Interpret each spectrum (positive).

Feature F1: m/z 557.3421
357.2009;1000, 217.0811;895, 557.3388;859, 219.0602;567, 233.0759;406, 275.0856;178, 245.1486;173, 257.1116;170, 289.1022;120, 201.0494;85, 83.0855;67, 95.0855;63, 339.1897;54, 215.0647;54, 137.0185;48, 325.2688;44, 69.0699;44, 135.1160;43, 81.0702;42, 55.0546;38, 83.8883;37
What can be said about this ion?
By mass alone: 95.0855 C7H11+, 83.0855 C6H11+. Formula candidates: C30H54O5PS+ 0.16. It comes off at 8.4 min.

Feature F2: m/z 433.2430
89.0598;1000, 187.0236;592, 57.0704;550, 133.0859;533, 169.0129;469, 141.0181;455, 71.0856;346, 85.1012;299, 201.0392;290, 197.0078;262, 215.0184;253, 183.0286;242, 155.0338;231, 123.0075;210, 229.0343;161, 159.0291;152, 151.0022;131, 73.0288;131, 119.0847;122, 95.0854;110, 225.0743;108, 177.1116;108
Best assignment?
Likely formula C21H36O9 ([M+H]+, ion C21H37O9+). It comes off at 6.7 min.
Assigned peaks: m/z 57.0704 C4H9+; m/z 71.0856 C5H11+; m/z 73.0288 C3H5O2+; m/z 85.1012 C6H13+; m/z 89.0598 C4H9O2+; m/z 95.0854 C7H11+; m/z 119.0847 C9H11+; m/z 133.0859 C6H13O3+; m/z 141.0181 C6H5O4+; m/z 155.0338 C7H7O4+; m/z 159.0291 C6H7O5+; m/z 169.0129 C7H5O5+; m/z 177.1116 C8H17O4+; m/z 183.0286 C8H7O5+; m/z 187.0236 C7H7O6+; m/z 197.0078 C8H5O6+; m/z 201.0392 C8H9O6+; m/z 215.0184 C8H7O7+; m/z 229.0343 C9H9O7+

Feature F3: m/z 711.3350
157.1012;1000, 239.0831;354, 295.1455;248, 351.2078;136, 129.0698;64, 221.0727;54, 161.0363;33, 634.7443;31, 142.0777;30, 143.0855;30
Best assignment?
Formula candidates: C37H52NaO12+ 0.55; C32H56O15P+ 0.26. The first would be C37H52O12 as [M+Na]+. If C37H52NaO12+: main product ions: 157.1012 C12H13+, 129.0698 C10H9+. It comes off at 6.0 min.

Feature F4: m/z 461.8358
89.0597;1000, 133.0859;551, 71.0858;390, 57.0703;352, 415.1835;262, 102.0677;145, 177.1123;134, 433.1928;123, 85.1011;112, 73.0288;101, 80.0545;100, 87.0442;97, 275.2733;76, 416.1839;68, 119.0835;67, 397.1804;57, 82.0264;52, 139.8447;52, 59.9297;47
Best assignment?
By mass alone: 133.0859 C6H13O3+, 89.0597 C4H9O2+, 87.0442 C4H7O2+, 85.1011 C6H13+, 73.0288 C3H5O2+, 71.0858 C5H11+, 57.0703 C4H9+. It comes off at 7.1 min.

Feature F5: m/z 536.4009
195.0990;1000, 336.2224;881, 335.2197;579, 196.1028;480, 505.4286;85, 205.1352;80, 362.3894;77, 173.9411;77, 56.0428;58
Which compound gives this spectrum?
Ion formula probably C30H56NaO6+. The selected precursor is its M+1 isotope peak. It comes off at 8.4 min.

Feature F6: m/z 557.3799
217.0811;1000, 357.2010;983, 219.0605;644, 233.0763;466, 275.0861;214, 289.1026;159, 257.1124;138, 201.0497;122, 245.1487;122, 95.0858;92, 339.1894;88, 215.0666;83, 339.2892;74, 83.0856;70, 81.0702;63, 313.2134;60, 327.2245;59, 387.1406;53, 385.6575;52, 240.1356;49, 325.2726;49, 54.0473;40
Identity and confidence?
By mass alone: 95.0858 C7H11+, 83.0856 C6H11+, 81.0702 C6H9+. It comes off at 8.4 min.

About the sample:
Source given for the study: environmental samples
Mass spectrometer: Q Exactive
Study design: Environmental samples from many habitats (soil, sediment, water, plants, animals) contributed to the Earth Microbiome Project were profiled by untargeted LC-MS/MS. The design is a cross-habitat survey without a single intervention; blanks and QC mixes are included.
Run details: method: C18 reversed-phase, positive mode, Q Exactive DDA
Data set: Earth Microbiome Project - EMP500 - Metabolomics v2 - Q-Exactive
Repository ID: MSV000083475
